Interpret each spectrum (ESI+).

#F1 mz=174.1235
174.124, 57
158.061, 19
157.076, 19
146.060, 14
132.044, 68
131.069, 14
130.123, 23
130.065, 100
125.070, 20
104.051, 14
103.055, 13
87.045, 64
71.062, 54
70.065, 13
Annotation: By mass alone: 87.045 C4H7O2+, 71.062 C3H7N2+, 70.065 C4H8N+. Retention time: 0.4 min.

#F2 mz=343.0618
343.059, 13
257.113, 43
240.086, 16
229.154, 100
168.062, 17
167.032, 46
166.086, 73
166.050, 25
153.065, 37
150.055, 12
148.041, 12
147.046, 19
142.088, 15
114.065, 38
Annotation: By mass alone: 142.088 C7H12NO2+. Retention time: 0.4 min.

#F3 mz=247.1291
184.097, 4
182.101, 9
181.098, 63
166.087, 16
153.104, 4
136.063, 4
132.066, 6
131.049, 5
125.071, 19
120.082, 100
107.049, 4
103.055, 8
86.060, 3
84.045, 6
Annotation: Ion C10H19N2O5+, likely [M+H]+ of C10H18N2O5; structure open. Likely class: Carboxylic acids and derivatives. Retention time: 0.5 min.
Peaks: 181.098 C9H13N2O2+; 166.087 C9H12NO2+; 153.104 C8H13N2O+; 132.066 C5H10NO3+; 131.049 C9H7O+; 125.071 C6H9N2O+; 120.082 C8H10N+; 103.055 C8H7+; 84.045 C4H6NO+

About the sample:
Species: Homo sapiens
Instrument: maXis
Material: urine
Clinical group: pregnant
Treatment: after probiotic supplement
Method: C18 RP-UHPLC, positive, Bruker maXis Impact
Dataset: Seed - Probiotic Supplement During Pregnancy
